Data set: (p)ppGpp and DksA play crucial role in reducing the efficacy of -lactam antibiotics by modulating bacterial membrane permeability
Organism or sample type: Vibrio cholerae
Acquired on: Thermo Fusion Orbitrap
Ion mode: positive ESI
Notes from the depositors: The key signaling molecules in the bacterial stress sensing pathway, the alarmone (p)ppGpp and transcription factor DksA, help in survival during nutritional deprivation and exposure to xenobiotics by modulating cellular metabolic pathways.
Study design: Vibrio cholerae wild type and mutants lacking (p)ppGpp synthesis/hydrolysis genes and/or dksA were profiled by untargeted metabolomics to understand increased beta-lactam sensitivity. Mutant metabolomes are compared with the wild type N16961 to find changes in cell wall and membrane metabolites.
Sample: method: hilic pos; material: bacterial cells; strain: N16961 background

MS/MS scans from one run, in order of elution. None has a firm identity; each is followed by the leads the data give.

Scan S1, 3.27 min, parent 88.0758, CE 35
55.9956, int 7
60.0448, int 100 C2H6NO+ (C2H4 lost)
70.0655, int 14 C4H8N+ (H2O lost)
85.0422, int 8
88.0761, int 52 C4H10NO+ precursor
Identity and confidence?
Ion C4H10NO+, likely [M+H]+ of C4H9NO; structure open. Confidence 0.87.
Candidates for C4H9NO [M+H]+, with the chance of each: 0.30 N-ethylacetamide, CCNC(C)=O; 0.11 Butyramide, CCCC(N)=O; 0.04 [(2S,3S)-3-methylaziridin-2-yl]methanol, CC1NC1CO (in silico); 0.55 none of these

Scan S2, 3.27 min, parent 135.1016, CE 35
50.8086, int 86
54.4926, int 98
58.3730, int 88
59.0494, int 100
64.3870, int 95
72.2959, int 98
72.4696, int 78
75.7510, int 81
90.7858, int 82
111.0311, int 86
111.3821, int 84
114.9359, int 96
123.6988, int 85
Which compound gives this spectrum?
Ion C6H15O3+, likely [M+H]+ of C6H14O3; structure open. Much of the strong signal is not assigned to this ion.

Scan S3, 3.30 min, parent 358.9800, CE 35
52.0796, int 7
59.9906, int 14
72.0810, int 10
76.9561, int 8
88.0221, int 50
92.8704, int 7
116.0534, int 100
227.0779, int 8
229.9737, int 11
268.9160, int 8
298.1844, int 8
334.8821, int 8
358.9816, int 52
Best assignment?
Reads as aluminium adduct ion (AlC15H8O7S+). Confidence 0.62.

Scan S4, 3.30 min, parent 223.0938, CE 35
95.0242, int 3
112.0510, int 100 C4H6N3O+ (C4H5N3O lost)
Which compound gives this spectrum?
Composition C8H11N6O2+; not identified further. A better scan would help confirm this. Confidence 0.96.

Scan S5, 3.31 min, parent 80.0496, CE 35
53.0389, int 8 C4H5+ (HCN lost)
72.9723, int 1
80.0499, int 100 C5H6N+ precursor
Best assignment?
Composition C5H6N+; not identified further. A better scan would help confirm this. Confidence 0.98.

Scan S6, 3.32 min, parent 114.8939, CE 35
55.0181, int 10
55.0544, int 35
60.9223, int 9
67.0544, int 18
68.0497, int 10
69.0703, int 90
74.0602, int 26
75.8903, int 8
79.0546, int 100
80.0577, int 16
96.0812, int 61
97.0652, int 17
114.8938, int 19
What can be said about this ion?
Formula: undetermined. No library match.

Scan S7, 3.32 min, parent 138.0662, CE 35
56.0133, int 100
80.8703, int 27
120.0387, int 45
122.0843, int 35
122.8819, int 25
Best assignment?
Ion formula probably C6H8N3O+.

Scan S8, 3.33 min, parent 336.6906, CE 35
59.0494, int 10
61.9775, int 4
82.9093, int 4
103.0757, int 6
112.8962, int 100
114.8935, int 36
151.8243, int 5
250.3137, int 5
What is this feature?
Likely inorganic or metal-containing ion. Confidence 0.80.

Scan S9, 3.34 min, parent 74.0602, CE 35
51.3331, int 17
51.9864, int 16
53.5654, int 15
56.0498, int 92 C3H6N+ (H2O lost)
57.0337, int 51 C3H5O+ (NH3 lost)
58.2647, int 16
66.4600, int 17
66.4621, int 18
74.0604, int 100 C3H8NO+ precursor
Annotation?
Composition C3H8NO+; not identified further. Confidence 0.99. The spectrum may be mixed.
Candidates for C3H7NO [M+H]+, with the chance of each: 0.08 2-aminoprop-2-en-1-ol, C=C(N)CO; 0.07 N-Methylacetamide, CNC(C)=O; 0.06 Propanamide, CCC(N)=O; 0.05 Aminoacetone, CC(=O)CN; 0.03 3-aminoprop-2-en-1-ol, NC=CCO; 0.71 none of these

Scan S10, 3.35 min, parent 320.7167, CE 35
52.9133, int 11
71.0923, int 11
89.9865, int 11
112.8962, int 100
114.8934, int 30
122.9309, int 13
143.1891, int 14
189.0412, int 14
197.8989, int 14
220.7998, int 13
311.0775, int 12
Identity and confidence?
Likely inorganic or metal-containing ion. Confidence 0.65.

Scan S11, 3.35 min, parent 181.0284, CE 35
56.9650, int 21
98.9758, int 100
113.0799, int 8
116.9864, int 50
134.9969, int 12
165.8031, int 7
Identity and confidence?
Likely inorganic or metal-containing ion. Confidence 0.80.

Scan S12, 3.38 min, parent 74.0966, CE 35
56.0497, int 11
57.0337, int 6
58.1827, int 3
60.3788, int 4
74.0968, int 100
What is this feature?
Composition C4H12N+; not identified further.

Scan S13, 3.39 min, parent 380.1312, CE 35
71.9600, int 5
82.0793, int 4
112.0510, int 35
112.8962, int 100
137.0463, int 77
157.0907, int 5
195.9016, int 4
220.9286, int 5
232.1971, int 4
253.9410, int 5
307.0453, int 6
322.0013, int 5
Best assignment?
Formula: undetermined. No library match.

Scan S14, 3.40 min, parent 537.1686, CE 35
137.0464, int 100 C5H5N4O+
269.0889, int 4
What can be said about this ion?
Composition C20H25N8O10+; not identified further. Confidence 0.99.
Candidates for C10H12N4O5 [2M+H]+, with the chance of each: 0.30 Inosine, O=c1nc[nH]c2c1ncn2C1OC(CO)C(O)C1O; 0.70 none of these

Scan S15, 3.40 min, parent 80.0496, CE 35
53.0389, int 8 C4H5+ (HCN lost)
61.2551, int 1
70.0495, int 1
80.0499, int 100 C5H6N+ precursor
Which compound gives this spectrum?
Composition C5H6N+; not identified further. A better scan would help confirm this. Confidence 0.98.
